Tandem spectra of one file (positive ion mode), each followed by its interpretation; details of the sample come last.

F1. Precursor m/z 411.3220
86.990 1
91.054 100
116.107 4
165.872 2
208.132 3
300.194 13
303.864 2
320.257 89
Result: By mass alone: 91.054 C7H7+. Possible markers: 91.054 (benzyl or tropylium). Formula candidates: C23H43N2O4+, score 0.22. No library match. Eluted at 266 s.

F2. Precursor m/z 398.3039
91.054 38 C7H7+
100.075 1
105.070 3 C8H9+
148.112 26 C10H14N+
194.117 2 C11H16NO2+
286.179 2 C18H24NO2+
300.195 1
306.242 6 C19H32NO2+ (loss of C7H8)
398.304 100 C26H40NO2+ precursor
Result: Ion formula C26H40NO2+; adduct and structure open. Class: Benzene and substituted derivatives. A better scan would help confirm this. Confidence 0.97. Eluted at 253 s.

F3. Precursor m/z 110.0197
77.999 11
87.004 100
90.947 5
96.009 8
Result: Likely magnesium adduct ion: MgC2H4N3O+. A better scan would help confirm this. Confidence 0.90. Eluted at 271 s.

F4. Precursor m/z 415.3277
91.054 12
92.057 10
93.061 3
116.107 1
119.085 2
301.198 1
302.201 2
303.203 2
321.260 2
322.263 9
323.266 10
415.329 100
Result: By mass alone: 119.085 C9H11+, 116.107 C6H14NO+, 91.054 C7H7+. Possible markers: 91.054 (benzyl or tropylium). No confident formula. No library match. Eluted at 263 s.

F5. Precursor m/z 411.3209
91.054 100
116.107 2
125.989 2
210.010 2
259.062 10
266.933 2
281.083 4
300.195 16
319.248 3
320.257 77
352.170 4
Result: Precursor loses C3H9NO2 to 320.257. By mass alone: 91.054 C7H7+. Possible markers: 91.054 (benzyl or tropylium). Formula candidates: C23H43N2O4+, score 0.50. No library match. Eluted at 259 s.

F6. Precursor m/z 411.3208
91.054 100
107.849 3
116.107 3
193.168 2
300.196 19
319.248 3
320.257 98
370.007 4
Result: Precursor loses C3H9NO2 to 320.257. Formula candidates: C23H43N2O4+, score 0.78. If right, neutral C23H42N2O4, [M+H]+. Assuming C23H43N2O4+: main product ions: 320.257 C20H34NO2+, 91.054 C7H7+. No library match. Eluted at 264 s.

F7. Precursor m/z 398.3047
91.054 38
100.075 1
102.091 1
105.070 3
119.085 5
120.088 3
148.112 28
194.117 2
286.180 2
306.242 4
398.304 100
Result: Formula candidates: C26H40NO2+, score 0.75. Assuming C26H40NO2+: fragment formulas: 306.242 C19H32NO2+, 286.180 C18H24NO2+, 194.117 C11H16NO2+, 148.112 C10H14N+, 119.085 C9H11+, 105.070 C8H9+, 91.054 C7H7+. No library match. Eluted at 268 s.

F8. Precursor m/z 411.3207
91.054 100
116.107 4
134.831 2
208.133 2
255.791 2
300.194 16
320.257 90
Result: Precursor loses C3H9NO2 to 320.257. Formula candidates: C23H43N2O4+, score 0.82. If right, neutral C23H42N2O4, [M+H]+. Assuming C23H43N2O4+: peaks explained: 320.257 C20H34NO2+, 116.107 C6H14NO+, 91.054 C7H7+. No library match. Eluted at 252 s.

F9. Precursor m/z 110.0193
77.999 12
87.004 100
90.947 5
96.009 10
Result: Likely magnesium adduct ion: MgC2H4N3O+. A better scan would help confirm this. Confidence 0.90. Eluted at 249 s.

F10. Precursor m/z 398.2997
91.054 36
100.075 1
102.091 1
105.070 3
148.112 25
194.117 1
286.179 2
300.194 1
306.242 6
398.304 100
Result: Formula candidates: C21H40N3O4+, score 0.81. If right, neutral C21H39N3O4, [M+H]+. Assuming C21H40N3O4+: assigned ions: 306.242 C19H32NO2+, 148.112 C10H14N+, 105.070 C8H9+, 91.054 C7H7+. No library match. Eluted at 254 s.

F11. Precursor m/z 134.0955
79.054 29 C6H7+ (loss of C3H5N)
91.000 8
91.054 100 C7H7+ (loss of C2H5N)
102.009 7
106.065 52 C7H8N+ (loss of C2H4)
121.966 7
134.096 77 C9H12N+ precursor
Result: Tentative composition C9H12N+. Confidence 0.88. Eluted at 270 s.
Candidates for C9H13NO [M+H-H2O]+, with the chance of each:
ethylamino(phenyl)methanol, CCNC(O)c1ccccc1: 13%
Cathine, CC(N)C(O)c1ccccc1: 6%
N-Benzylethanolamine, OCCNCc1ccccc1: 4%
not listed: 77%

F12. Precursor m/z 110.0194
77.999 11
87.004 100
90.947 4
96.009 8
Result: Likely magnesium adduct ion: MgC2H4N3O+. A better scan would help confirm this. Confidence 0.90. Eluted at 264 s.

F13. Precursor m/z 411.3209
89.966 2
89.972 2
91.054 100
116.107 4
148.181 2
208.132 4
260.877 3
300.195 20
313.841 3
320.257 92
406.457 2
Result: Precursor loses C3H9NO2 to 320.257. Formula candidates: C23H43N2O4+, score 0.70. If right, neutral C23H42N2O4, [M+H]+. Assuming C23H43N2O4+: fragments: 320.257 C20H34NO2+, 208.132 C12H18NO2+, 116.107 C6H14NO+, 91.054 C7H7+. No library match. Eluted at 267 s.

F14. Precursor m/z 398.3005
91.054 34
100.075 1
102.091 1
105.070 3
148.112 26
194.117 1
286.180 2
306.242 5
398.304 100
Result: Formula candidates: C21H40N3O4+, score 0.64. If right, neutral C21H39N3O4, [M+H]+. Assuming C21H40N3O4+: peaks explained: 306.242 C19H32NO2+, 148.112 C10H14N+, 105.070 C8H9+, 91.054 C7H7+. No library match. Eluted at 265 s.

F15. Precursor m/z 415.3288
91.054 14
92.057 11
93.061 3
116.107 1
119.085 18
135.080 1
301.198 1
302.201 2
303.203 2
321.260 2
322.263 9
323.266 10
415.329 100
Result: By mass alone: 119.085 C9H11+, 91.054 C7H7+. Possible markers: 91.054 (benzyl or tropylium). Formula candidates: C26H43N2O2+, score 0.22. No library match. Eluted at 266 s.

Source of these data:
Source: Homo sapiens
Instrument: Q Exactive
Run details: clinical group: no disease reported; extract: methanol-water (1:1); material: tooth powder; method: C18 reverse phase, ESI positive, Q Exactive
Project: phase2 1000 teeth
Repository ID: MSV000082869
